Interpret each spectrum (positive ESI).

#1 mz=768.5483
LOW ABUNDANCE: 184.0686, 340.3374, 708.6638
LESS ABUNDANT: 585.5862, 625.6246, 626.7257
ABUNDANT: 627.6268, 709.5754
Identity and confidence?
The ion is C43H77NO8P+. The selected precursor is its M+2 isotope peak. Eluted at 1169 s.

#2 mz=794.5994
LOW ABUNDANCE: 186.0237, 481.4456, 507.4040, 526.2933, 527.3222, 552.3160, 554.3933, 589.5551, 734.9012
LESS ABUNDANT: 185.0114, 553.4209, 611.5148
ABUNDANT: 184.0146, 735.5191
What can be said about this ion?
Ion formula probably C46H83NO7P+. The selected precursor is its M+2 isotope peak. Eluted at 1199 s.

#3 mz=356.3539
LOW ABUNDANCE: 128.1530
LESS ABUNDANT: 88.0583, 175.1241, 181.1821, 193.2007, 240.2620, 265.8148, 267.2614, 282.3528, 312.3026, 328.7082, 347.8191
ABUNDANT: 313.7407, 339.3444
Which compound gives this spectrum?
Ion formula probably C22H46NO2+. Much of the strong signal is not assigned to this ion. Eluted at 1211 s.

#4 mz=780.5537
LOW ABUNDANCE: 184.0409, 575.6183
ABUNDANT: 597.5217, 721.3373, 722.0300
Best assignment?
The ion is C42H80NNaO8P+. This scan alone may not settle the call. Much of the strong signal is not assigned to this ion. Eluted at 1152 s.

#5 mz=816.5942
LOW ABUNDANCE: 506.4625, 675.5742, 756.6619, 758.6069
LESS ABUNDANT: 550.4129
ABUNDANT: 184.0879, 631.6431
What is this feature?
Ion formula probably C48H83NO7P+. This scan alone may not settle the call. Eluted at 1166 s.

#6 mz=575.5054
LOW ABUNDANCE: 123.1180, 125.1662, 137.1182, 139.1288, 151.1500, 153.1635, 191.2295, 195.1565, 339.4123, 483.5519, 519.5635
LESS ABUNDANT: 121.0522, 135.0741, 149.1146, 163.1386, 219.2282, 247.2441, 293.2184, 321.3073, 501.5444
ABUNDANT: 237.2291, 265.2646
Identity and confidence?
Ion formula probably C37H67O4+. This scan alone may not settle the call. Much of the strong signal is not assigned to this ion. Eluted at 1158 s.

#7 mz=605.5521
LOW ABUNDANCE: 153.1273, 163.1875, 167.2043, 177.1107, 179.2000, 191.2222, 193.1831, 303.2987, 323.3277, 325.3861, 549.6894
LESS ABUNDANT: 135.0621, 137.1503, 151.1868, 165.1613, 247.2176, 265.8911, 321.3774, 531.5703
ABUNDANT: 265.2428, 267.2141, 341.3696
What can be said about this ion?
Ion formula probably C39H73O4+. This scan alone may not settle the call. Much of the strong signal is not assigned to this ion. Eluted at 1154 s.

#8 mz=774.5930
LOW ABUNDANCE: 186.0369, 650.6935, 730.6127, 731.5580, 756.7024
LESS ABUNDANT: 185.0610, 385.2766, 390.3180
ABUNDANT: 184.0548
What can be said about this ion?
Ion formula probably C46H80NO8+. This scan alone may not settle the call. Much of the strong signal is not assigned to this ion. Eluted at 1192 s.

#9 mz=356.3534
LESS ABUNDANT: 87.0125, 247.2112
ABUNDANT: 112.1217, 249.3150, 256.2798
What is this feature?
The ion is C22H46NO2+. Much of the strong signal is not assigned to this ion. Eluted at 1145 s.

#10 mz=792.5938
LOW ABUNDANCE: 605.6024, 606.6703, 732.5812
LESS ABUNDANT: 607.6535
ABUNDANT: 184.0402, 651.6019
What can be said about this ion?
Ion formula probably C46H83NO7P+. Eluted at 1184 s.
Assigned peaks: 184.0402 = C11H6NO2+

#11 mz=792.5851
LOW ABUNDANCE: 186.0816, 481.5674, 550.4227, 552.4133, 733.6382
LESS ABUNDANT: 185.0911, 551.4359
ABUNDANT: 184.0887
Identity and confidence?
Ion formula probably C46H81NO7P+. The selected precursor is its M+2 isotope peak. Eluted at 1160 s.

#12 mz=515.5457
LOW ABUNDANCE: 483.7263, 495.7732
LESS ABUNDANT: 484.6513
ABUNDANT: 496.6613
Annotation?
Likely inorganic or metal-containing ion. Eluted at 1196 s.

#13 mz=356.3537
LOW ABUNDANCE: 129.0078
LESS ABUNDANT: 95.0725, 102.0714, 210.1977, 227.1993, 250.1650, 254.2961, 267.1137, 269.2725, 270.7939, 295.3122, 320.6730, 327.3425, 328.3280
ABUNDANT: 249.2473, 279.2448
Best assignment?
Likely formula C22H45NO2 ([M+H]+, ion C22H46NO2+). Much of the strong signal is not assigned to this ion. Eluted at 1171 s.

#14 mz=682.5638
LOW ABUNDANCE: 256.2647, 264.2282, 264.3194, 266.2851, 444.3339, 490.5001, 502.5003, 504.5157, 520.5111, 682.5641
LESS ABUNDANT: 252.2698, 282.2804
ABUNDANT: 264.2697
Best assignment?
Likely the lipid HexCer 34:1;O2 (C40H77NO8, [M+H-H2O]+). Eluted at 1151 s.
Assigned peaks: 682.5641 = precursor; 520.5111 = C34H66NO2+ (loss of C6H10O5); 504.5157 = C34H66NO+ (loss of C6H10O6); 282.2804 = C18H36NO+; 264.2697 = C18H34N+; 252.2698 = C17H34N+

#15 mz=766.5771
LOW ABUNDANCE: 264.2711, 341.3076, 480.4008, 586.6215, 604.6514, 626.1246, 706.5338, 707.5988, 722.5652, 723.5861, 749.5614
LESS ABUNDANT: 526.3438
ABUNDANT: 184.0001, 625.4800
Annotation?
Ion formula probably C44H81NO7P+. This scan alone may not settle the call. Eluted at 1197 s.

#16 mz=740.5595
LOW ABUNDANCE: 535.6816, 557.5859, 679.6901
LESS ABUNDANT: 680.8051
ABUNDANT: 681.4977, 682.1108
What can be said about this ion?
Ion formula probably C40H80NNaO7P+. This scan alone may not settle the call. Much of the strong signal is not assigned to this ion. Eluted at 1199 s.

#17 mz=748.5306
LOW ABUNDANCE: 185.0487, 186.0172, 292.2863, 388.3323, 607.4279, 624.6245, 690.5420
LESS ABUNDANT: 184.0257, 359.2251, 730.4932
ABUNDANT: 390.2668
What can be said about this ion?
Tentatively the lipid PE 38:5 (C43H76NO8P, [M+H-H2O]+). Eluted at 1153 s.
Assigned peaks: 390.2668 = C23H36NO4+; 359.2251 = C25H29NO+•

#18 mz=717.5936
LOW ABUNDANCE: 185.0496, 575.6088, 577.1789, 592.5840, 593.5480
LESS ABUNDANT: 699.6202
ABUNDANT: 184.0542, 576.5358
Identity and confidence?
The ion is C40H82N2O6P+. This scan alone may not settle the call. Much of the strong signal is not assigned to this ion. Eluted at 1172 s.

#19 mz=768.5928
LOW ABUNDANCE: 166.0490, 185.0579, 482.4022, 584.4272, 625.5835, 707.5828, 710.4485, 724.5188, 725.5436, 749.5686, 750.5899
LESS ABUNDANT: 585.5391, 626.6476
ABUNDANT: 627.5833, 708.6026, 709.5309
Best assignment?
Ion formula probably C44H83NO7P+. Eluted at 1207 s.

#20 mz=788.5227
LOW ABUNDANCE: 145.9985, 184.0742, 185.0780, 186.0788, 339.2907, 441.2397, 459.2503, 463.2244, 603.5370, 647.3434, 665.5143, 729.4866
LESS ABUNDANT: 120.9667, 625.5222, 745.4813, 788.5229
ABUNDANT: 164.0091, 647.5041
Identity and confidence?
Ion formula probably C43H76NNaO8P+. Class: Glycerophospholipids. Eluted at 1170 s.
Assigned peaks: 788.5229 = precursor; 745.4813 = C41H71NaO8P+ (loss of C2H5N); 625.5222 = C41H69O4+ (loss of C2H7NNaO4P); 339.2907 = C21H39O3+; 164.0091 = C2H8NNaO4P+

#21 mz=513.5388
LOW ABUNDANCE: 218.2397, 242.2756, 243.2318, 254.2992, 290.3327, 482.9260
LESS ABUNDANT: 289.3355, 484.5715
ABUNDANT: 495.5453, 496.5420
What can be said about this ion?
Likely inorganic or metal-containing ion. Eluted at 1197 s.

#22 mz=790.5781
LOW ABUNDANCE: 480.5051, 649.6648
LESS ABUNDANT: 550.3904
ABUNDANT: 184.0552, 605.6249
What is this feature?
Ion formula probably C46H81NO7P+. This scan alone may not settle the call. Much of the strong signal is not assigned to this ion. Eluted at 1159 s.

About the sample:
Sample origin: Homo sapiens
Instrument: LTQ Orbitrap Velos
Study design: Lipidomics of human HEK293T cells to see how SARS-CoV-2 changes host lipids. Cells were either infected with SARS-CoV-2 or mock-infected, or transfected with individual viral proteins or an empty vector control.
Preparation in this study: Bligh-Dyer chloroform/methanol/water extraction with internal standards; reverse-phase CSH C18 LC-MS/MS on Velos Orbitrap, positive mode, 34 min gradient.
Sample: treatment: viral protein NSP13 plasmid; strain: HEK293T; time: 48 h; material: cells
Data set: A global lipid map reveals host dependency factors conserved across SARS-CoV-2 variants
